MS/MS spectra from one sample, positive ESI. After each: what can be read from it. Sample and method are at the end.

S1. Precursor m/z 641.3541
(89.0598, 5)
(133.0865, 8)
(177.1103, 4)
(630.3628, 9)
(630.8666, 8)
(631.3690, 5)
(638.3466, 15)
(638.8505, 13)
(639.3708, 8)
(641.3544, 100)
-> Low-mass fragments fit 133.0865 C6H13O3+, 89.0598 C4H9O2+. Often a marker: 133.0865 (polyethylene glycol unit), 89.0598 (polyethylene glycol unit); isomers are possible. Retention time: 3.4 min.

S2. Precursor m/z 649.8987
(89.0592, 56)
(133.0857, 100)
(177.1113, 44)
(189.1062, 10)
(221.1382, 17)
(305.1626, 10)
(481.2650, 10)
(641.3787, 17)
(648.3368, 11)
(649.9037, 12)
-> Low-mass fragments fit 133.0857 C6H13O3+, 89.0592 C4H9O2+. Often a marker: 133.0857 (polyethylene glycol unit), 89.0592 (polyethylene glycol unit); isomers are possible. Retention time: 3.4 min.

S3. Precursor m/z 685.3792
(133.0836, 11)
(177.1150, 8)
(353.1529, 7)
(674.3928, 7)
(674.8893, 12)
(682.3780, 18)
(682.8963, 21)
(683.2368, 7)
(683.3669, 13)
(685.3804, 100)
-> Tentative composition C30H62NaO13S+. This ion alone may not settle the call. Retention time: 3.4 min.

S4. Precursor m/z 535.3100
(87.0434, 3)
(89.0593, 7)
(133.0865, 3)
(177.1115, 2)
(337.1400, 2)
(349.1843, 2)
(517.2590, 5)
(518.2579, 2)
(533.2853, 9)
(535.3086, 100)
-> Low-mass fragments fit 133.0865 C6H13O3+, 89.0593 C4H9O2+, 87.0434 C4H7O2+. Often a marker: 133.0865 (polyethylene glycol unit), 89.0593 (polyethylene glycol unit); isomers are possible. Retention time: 3.5 min.

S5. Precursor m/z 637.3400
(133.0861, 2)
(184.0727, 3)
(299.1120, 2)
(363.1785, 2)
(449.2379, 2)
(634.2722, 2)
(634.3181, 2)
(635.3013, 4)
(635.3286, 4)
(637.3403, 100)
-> Low-mass fragments fit 133.0861 C6H13O3+. Often a marker: 133.0861 (polyethylene glycol unit); isomers are possible. Retention time: 3.6 min.

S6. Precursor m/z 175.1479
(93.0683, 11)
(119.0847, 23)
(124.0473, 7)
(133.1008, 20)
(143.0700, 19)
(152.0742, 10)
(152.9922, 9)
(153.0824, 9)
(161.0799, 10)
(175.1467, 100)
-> Ion formula C13H19+; adduct and structure open. Retention time: 3.7 min.

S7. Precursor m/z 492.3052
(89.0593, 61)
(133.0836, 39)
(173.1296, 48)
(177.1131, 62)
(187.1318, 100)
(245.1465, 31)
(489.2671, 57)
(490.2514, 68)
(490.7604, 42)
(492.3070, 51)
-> Low-mass fragments fit 89.0593 C4H9O2+. Often a marker: 89.0593 (polyethylene glycol unit); isomers are possible. Retention time: 3.8 min.

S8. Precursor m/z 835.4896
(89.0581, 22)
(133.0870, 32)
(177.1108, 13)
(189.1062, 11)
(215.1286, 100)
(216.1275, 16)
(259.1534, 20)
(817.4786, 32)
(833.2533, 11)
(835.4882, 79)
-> Neutral losses: H2O to 817.4786. Retention time: 3.8 min.

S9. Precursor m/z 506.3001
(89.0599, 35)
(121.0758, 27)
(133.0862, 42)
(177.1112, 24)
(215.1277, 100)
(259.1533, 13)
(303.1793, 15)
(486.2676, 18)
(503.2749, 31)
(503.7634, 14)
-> Low-mass fragments fit 133.0862 C6H13O3+, 121.0758 C7H9N2+, 89.0599 C4H9O2+. Often a marker: 133.0862 (polyethylene glycol unit), 89.0599 (polyethylene glycol unit); isomers are possible. Retention time: 3.9 min.

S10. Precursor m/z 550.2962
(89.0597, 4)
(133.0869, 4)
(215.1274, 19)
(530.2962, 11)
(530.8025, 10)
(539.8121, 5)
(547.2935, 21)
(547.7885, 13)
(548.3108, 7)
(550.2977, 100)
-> Low-mass fragments fit 89.0597 C4H9O2+. Often a marker: 89.0597 (polyethylene glycol unit); isomers are possible. Retention time: 3.9 min.

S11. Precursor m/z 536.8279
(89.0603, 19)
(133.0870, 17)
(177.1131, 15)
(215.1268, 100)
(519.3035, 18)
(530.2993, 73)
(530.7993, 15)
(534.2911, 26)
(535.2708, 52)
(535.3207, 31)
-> Low-mass fragments fit 89.0603 C4H9O2+. Often a marker: 89.0603 (polyethylene glycol unit); isomers are possible. Retention time: 3.9 min.

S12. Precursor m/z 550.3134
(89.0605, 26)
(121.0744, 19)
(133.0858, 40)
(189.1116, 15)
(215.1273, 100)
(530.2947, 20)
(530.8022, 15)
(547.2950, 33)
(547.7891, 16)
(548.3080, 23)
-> Low-mass fragments fit 133.0858 C6H13O3+. Often a marker: 133.0858 (polyethylene glycol unit); isomers are possible. Retention time: 3.9 min.

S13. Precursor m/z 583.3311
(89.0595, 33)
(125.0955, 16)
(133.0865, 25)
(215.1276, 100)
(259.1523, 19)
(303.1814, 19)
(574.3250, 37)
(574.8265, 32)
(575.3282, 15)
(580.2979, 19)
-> Tentative composition C27H51O13+. Retention time: 4.0 min.

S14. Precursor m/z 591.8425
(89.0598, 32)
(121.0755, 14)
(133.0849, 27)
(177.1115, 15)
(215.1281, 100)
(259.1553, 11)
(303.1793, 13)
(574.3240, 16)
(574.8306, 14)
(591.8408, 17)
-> Low-mass fragments fit 121.0755 C7H9N2+, 89.0598 C4H9O2+. Often a marker: 89.0598 (polyethylene glycol unit); isomers are possible. Retention time: 4.0 min.

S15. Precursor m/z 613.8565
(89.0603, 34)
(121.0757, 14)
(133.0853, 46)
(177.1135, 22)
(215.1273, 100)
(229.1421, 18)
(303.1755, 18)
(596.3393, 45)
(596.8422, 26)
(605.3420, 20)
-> Low-mass fragments fit 121.0757 C7H9N2+, 89.0603 C4H9O2+. Often a marker: 89.0603 (polyethylene glycol unit); isomers are possible. Retention time: 4.0 min.

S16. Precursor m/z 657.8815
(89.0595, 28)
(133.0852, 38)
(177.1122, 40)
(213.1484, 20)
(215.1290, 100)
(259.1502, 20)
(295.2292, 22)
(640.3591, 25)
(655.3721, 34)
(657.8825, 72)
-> Low-mass fragments fit 89.0595 C4H9O2+. Often a marker: 89.0595 (polyethylene glycol unit); isomers are possible. Retention time: 4.0 min.

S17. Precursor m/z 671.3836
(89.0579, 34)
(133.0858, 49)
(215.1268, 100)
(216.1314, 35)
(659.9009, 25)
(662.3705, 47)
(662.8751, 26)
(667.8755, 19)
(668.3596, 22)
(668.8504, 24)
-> Low-mass fragments fit 133.0858 C6H13O3+. Often a marker: 133.0858 (polyethylene glycol unit); isomers are possible. Retention time: 4.0 min.

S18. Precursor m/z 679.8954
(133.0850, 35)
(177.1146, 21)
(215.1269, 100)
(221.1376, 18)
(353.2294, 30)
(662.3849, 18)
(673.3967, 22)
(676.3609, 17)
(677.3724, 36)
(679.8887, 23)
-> Unknown. Retention time: 4.1 min.

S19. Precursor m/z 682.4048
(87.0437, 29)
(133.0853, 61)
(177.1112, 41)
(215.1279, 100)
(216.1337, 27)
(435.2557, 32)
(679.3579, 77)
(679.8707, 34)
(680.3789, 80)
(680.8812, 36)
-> Low-mass fragments fit 87.0437 C4H7O2+. Retention time: 4.1 min.

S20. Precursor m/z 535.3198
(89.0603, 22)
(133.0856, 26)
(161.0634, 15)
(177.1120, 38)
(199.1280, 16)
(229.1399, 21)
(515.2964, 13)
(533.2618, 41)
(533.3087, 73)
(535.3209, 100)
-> Low-mass fragments fit 89.0603 C4H9O2+. Often a marker: 89.0603 (polyethylene glycol unit); isomers are possible. Retention time: 4.1 min.

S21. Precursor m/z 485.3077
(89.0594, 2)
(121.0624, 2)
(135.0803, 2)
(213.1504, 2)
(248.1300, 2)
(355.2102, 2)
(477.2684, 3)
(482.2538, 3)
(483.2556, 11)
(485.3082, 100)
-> Low-mass fragments fit 135.0803 C9H11O+, 89.0594 C4H9O2+. Often a marker: 89.0594 (polyethylene glycol unit); isomers are possible. Retention time: 4.2 min.

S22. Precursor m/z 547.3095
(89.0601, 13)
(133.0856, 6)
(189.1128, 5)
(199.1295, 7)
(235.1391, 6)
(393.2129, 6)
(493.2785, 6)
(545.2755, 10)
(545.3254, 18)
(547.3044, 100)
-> Neutral losses: 3 H2O to 493.2785. Low-mass fragments fit 89.0601 C4H9O2+. Often a marker: 89.0601 (polyethylene glycol unit); isomers are possible. Retention time: 4.2 min.

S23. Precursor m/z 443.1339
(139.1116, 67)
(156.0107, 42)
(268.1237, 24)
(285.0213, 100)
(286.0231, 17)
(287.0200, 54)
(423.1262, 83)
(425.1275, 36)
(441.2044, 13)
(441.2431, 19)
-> Neutral losses: HF to 423.1262. Low-mass fragments fit 139.1116 C9H15O+. Retention time: 4.2 min.

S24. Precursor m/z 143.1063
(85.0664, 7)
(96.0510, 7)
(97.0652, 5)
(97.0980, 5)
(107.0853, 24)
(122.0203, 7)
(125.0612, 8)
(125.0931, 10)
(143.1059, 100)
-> Ion formula C8H15O2+; adduct and structure open. This scan alone may not settle the call. Retention time: 4.3 min.

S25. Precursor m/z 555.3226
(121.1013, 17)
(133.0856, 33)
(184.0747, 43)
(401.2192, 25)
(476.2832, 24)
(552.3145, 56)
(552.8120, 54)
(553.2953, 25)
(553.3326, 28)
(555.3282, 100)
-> Low-mass fragments fit 133.0856 C6H13O3+, 121.1013 C9H13+. Often a marker: 133.0856 (polyethylene glycol unit); isomers are possible. Retention time: 4.3 min.

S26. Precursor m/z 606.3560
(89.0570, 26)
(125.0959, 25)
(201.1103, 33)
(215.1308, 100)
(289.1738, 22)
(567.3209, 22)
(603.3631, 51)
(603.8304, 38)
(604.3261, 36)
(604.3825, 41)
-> Low-mass fragments fit 125.0959 C8H13O+. Retention time: 4.5 min.

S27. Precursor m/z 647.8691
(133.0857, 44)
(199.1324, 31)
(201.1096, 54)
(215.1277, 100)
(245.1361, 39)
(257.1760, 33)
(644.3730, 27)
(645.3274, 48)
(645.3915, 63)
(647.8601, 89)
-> Low-mass fragments fit 133.0857 C6H13O3+. Often a marker: 133.0857 (polyethylene glycol unit); isomers are possible. Retention time: 4.5 min.

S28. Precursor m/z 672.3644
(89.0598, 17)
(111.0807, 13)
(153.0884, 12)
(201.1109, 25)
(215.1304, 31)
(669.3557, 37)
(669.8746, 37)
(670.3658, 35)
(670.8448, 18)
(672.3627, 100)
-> Low-mass fragments fit 111.0807 C7H11O+, 89.0598 C4H9O2+. Often a marker: 89.0598 (polyethylene glycol unit); isomers are possible. Retention time: 4.5 min.

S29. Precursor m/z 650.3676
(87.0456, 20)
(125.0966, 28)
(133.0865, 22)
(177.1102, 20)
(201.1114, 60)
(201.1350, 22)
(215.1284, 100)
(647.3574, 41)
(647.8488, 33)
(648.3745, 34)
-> Low-mass fragments fit 133.0865 C6H13O3+, 125.0966 C8H13O+. Often a marker: 133.0865 (polyethylene glycol unit); isomers are possible. Retention time: 4.5 min.

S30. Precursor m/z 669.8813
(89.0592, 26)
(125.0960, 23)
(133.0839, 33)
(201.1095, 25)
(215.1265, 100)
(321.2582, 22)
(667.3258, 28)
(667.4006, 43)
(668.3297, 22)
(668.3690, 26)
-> Low-mass fragments fit 125.0960 C8H13O+, 89.0592 C4H9O2+. Often a marker: 89.0592 (polyethylene glycol unit); isomers are possible. Retention time: 4.5 min.

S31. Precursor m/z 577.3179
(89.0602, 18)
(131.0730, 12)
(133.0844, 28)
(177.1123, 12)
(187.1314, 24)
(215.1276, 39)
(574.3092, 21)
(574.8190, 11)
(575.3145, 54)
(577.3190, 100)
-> Low-mass fragments fit 89.0602 C4H9O2+. Often a marker: 89.0602 (polyethylene glycol unit); isomers are possible. Retention time: 4.5 min.

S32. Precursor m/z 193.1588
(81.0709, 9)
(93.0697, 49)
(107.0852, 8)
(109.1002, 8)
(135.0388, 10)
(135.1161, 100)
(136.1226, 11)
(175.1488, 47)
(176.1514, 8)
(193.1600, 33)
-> Likely formula C13H20O ([M+H]+, ion C13H21O+). This scan alone may not settle the call. Retention time: 4.5 min.
Structure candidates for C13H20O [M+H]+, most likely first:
  1-(3-methyl-6-prop-1-en-2-ylcyclohex-2-en-1-yl)propan-2-one, C=C(C)C1CCC(C)=CC1CC(C)=O 8%
  CC(=O)CCC1=C(C)C=CCC1(C)C 7%
  none of these 85%
Peaks:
  93.0697 C7H9+
  107.0852 C8H11+ (loss of C5H10O)
  109.1002 C8H13+ (loss of C5H8O)
  135.1161 C10H15+ (loss of C3H6O)
  175.1488 C13H19+ (loss of H2O)
  193.1600 precursor

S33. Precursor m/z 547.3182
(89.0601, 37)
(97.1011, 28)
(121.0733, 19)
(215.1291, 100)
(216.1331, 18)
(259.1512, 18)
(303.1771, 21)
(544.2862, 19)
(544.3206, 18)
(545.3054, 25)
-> Low-mass fragments fit 97.1011 C7H13+, 89.0601 C4H9O2+. Often a marker: 89.0601 (polyethylene glycol unit); isomers are possible. Retention time: 4.6 min.

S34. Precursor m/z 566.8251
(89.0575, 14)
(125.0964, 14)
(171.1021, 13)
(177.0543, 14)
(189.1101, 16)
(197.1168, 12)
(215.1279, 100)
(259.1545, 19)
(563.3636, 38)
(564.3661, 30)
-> Low-mass fragments fit 171.1021 C9H15O3+, 125.0964 C8H13O+. Retention time: 4.6 min.
